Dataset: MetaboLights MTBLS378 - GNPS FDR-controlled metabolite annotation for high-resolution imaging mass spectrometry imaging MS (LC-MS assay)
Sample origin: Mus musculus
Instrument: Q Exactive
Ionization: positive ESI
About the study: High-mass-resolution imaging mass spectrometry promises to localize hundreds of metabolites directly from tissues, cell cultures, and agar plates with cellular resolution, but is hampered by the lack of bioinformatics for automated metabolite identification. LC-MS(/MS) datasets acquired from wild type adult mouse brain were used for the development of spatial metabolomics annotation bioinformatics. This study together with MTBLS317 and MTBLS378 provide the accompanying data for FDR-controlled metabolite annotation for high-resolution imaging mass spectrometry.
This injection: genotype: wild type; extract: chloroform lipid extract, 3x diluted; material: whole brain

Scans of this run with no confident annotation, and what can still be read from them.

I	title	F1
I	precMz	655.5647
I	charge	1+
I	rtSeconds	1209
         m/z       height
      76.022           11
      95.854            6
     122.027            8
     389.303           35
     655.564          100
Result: Ion formula probably C43H75O4+. A better scan would help confirm this.

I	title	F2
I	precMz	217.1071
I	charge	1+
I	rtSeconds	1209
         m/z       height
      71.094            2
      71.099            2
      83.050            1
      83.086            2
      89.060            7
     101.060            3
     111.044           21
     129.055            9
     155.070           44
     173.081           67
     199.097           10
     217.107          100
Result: Tentatively Lactone G (AA-DEG), O=C1CCCCC(=O)OCCOCCO1 (C10H16O5, [M+H]+).
Candidates for C10H16O5 [M+H]+, with the chance of each: 62% Lactone G (AA-DEG), O=C1CCCCC(=O)OCCOCCO1; 38% none of these
Assigned peaks: 89.060 C4H9O2+; 101.060 C5H9O2+; 111.044 C6H7O2+; 129.055 C6H9O3+ (loss of C4H8O2); 155.070 C8H11O3+ (loss of C2H6O2); 173.081 C8H13O4+ (loss of C2H4O); 199.097 C10H15O4+ (loss of H2O); 217.107 C10H17O5+ (precursor)

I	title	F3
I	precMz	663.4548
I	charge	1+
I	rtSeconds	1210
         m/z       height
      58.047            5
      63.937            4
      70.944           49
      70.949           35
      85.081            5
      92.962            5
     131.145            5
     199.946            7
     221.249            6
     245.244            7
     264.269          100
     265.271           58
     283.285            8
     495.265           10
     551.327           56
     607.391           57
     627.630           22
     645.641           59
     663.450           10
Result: Ion formula probably C42H64O4P+. Much of the strong signal is not assigned to this ion.

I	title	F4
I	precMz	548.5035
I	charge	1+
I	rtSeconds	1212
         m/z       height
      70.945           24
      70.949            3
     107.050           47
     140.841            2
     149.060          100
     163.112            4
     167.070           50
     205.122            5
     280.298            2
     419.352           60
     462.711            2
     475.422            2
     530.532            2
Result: Likely Irganox 1076, CCCCCCCCCCCCCCCCCCOC(=O)CCc1cc(C(C)(C)C)c(O)c(C(C)(C)C)c1 or a close isomer (C35H62O3, [M+NH4]+).
Candidates for C35H62O3 [M+NH4]+, with the chance of each: 72% Irganox 1076, CCCCCCCCCCCCCCCCCCOC(=O)CCc1cc(C(C)(C)C)c(O)c(C(C)(C)C)c1; 5% octadecyl 3-(2,3-ditert-butyl-4-hydroxyphenyl)propanoate, CCCCCCCCCCCCCCCCCCOC(=O)CCc1ccc(O)c(C(C)(C)C)c1C(C)(C)C; 23% none of these
Assigned peaks: 107.050 C7H7O+; 149.060 C9H9O2+; 167.070 C9H11O3+; 205.122 C13H17O2+; 419.352 C27H47O3+

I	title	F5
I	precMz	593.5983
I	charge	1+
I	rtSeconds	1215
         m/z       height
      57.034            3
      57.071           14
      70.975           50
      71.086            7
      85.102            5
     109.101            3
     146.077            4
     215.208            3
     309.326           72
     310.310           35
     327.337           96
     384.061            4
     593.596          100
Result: [M+H]+ of C38H76N2O2; a weak lead is CCCCCCCCCCCCCCCCCC(=O)NCCNC(=O)CCCCCCCCCCCCCCCCC or something close to it.
Candidates for C38H76N2O2 [M+H]+, with the chance of each: 64% CCCCCCCCCCCCCCCCCC(=O)NCCNC(=O)CCCCCCCCCCCCCCCCC; 36% none of these
Assigned peaks: 57.071 C4H9+; 71.086 C5H11+; 85.102 C6H13+; 309.326 C20H41N2+; 310.310 C20H40NO+; 327.337 C20H43N2O+; 593.596 C38H77N2O2+ (precursor)

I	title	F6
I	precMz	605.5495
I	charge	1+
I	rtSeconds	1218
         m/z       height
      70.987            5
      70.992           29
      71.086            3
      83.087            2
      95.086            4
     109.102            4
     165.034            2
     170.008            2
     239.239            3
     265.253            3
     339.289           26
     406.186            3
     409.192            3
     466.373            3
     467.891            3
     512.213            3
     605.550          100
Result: Ion formula probably C39H73O4+.

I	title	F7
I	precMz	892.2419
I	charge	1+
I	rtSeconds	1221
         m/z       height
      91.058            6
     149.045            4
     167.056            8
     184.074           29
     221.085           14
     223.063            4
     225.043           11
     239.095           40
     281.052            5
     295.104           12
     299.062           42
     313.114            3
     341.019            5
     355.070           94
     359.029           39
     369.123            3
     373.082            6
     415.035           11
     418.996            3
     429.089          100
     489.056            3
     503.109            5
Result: Reads as siloxane background ion.

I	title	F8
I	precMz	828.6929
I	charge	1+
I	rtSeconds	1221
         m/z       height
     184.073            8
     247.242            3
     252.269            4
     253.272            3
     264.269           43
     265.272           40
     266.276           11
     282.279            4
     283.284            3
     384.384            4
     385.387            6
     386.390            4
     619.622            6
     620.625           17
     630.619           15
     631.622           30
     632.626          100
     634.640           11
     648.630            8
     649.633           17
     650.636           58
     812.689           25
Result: Ion C48H94NO9+, likely [M+H]+ of C48H93NO9; structure open.
Candidates for C48H93NO9 [M+H]+, with the chance of each: 8% CCCCCCCCCCCCCC=CC(O)C(COC1OC(CO)C(O)C(O)C1O)NC(=O)OCCCCCCCCCCCCCCCCCCCCCCC; 92% none of these
Assigned peaks: 252.269 C17H34N+; 264.269 C18H34N+; 384.384 C24H50NO2+; 620.625 C45H80+•; 630.619 C42H80NO2+; 632.626 C46H80+•; 634.640 C46H82+•; 648.630 C42H82NO3+; 650.636 C46H82O+•

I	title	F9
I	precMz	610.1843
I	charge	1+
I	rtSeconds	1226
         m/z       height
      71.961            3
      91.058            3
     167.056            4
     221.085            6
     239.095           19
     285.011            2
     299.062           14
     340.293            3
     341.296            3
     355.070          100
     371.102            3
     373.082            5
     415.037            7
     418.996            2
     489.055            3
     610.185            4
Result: Reads as siloxane background ion.

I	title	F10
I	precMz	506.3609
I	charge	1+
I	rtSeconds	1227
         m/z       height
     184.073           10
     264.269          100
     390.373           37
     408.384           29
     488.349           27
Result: Probably CerP 26:1;O2, C26H52NO6P, as [M+H]+.
Assigned peaks: 264.269 C18H34N+; 408.384 C26H50NO2+ (loss of H3PO4); 488.349 C26H51NO5P+ (loss of H2O)

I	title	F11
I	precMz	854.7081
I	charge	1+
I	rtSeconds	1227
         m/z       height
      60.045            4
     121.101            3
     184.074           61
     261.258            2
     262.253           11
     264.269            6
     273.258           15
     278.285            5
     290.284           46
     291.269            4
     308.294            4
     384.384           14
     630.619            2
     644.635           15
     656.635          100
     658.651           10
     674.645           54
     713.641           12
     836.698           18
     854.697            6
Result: Mass differences fit H2O to 836.698, C6H12O6 to 674.645.

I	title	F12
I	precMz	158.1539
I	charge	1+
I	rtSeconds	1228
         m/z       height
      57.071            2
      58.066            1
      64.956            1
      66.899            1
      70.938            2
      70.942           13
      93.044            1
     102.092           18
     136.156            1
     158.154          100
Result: Ion C9H20NO+, likely [M+H]+ of C9H19NO; structure open. A better scan would help confirm this.
Candidates for C9H19NO [M+H]+, with the chance of each: 32% N,N-dibutylformamide, CCCCN(C=O)CCCC; 68% none of these
Assigned peaks: 57.071 C4H9+; 58.066 C3H8N+; 102.092 C5H12NO+ (loss of C4H8); 158.154 C9H20NO+ (precursor)

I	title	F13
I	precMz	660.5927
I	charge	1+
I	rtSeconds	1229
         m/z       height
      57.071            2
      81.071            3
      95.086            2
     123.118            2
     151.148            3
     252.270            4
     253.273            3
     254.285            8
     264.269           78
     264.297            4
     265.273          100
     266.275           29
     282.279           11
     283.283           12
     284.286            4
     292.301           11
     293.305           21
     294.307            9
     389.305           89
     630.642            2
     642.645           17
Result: Ion formula probably C42H78NO4+.
Assigned peaks: 254.285 C17H36N+; 264.269 C18H34N+; 282.279 C18H36NO+; 292.301 C20H38N+; 389.305 C25H41O3+

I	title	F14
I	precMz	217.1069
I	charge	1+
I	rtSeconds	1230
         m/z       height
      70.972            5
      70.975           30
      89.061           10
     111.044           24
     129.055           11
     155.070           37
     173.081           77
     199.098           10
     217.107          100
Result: Tentatively Lactone G (AA-DEG), O=C1CCCCC(=O)OCCOCCO1 (C10H16O5, [M+H]+). A better scan would help confirm this.
Candidates for C10H16O5 [M+H]+, with the chance of each: 58% Lactone G (AA-DEG), O=C1CCCCC(=O)OCCOCCO1; 42% none of these
Assigned peaks: 89.061 C4H9O2+; 111.044 C6H7O2+; 129.055 C6H9O3+ (loss of C4H8O2); 155.070 C8H11O3+ (loss of C2H6O2); 173.081 C8H13O4+ (loss of C2H4O); 199.098 C10H15O4+ (loss of H2O); 217.107 C10H17O5+ (precursor)

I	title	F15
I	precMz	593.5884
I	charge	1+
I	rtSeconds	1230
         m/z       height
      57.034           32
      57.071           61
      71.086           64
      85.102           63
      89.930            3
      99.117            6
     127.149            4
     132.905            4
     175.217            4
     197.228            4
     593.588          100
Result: Ion formula probably C39H77O3+. This ion alone may not settle the call.
Assigned peaks: 57.034 C3H5O+; 57.071 C4H9+; 71.086 C5H11+; 85.102 C6H13+; 99.117 C7H15+; 127.149 C9H19+; 593.588 C39H77O3+ (precursor)

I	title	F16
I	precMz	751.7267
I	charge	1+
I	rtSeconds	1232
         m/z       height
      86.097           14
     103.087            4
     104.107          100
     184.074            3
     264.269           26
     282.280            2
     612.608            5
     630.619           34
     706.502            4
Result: Ranked ion formulas (unconfirmed): C47H95N2O4+ (77% of fragment height). By mass alone: 104.107 C5H14NO+, 86.097 C5H12N+. Commonly read as 104.107 (choline), though other structures fit.

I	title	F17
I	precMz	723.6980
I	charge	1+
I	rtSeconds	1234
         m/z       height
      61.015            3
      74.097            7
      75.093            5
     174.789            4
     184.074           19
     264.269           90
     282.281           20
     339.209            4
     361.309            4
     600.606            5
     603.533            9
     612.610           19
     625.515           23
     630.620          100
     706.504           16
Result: Ranked ion formulas (unconfirmed): C45H91N2O4+ (54% of fragment height). The first would be C45H90N2O4 as [M+H]+. If C45H91N2O4+: fragment formulas: 630.620 C42H80NO2+, 612.610 C42H78NO+, 282.281 C18H36NO+, 264.269 C18H34N+, 75.093 C3H11N2+, 74.097 C4H12N+.

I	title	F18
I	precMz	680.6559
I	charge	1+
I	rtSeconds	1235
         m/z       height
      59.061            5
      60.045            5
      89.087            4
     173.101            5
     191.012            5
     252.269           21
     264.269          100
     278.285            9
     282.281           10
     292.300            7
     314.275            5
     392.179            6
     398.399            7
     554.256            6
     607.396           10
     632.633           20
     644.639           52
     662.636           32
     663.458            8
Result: Probably Cer 43:1;O3, C43H85NO4, as [M+H]+. A better scan would help confirm this.
Assigned peaks: 252.269 C17H34N+; 264.269 C18H34N+; 278.285 C19H36N+; 292.300 C20H38N+; 398.399 C25H52NO2+; 632.633 C42H82NO2+ (loss of CH4O2)

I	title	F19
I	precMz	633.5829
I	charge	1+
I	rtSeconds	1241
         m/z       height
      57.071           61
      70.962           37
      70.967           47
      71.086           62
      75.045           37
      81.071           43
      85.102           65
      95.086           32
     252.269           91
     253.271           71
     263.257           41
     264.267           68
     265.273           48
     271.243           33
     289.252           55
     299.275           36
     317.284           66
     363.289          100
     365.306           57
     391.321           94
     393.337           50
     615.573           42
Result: Mass differences fit H2O to 615.573. By mass alone: 95.086 C7H11+, 75.045 C3H7O2+, 71.086 C5H11+.

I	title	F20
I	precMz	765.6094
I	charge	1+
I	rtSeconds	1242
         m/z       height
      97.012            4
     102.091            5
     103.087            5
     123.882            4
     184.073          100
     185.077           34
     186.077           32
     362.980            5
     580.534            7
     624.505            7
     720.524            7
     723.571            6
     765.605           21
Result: A weak lead: PC 33:0, C41H82NO8P, [M+NH4]+.
Assigned peaks: 97.012 CH5O5+; 102.091 C5H12NO+; 103.087 C4H11N2O+; 765.605 C41H86N2O8P+ (precursor)

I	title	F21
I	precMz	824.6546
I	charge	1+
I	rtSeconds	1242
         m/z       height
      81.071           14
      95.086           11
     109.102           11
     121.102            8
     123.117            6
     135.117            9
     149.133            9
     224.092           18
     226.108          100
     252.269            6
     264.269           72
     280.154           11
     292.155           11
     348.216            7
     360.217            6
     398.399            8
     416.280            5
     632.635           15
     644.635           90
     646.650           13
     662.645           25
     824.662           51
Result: By mass alone: 149.133 C11H17+, 135.117 C10H15+, 123.117 C9H15+, 121.102 C9H13+, 109.102 C8H13+, 95.086 C7H11+, 81.071 C6H9+.

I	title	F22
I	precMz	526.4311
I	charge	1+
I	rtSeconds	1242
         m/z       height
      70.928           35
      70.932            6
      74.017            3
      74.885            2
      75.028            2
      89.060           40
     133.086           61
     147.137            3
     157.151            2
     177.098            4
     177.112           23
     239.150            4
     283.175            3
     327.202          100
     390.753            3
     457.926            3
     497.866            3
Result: Ion C27H60NO8+, likely [M+NH4]+ of C27H56O8; structure open.
Assigned peaks: 327.202 C14H31O8+
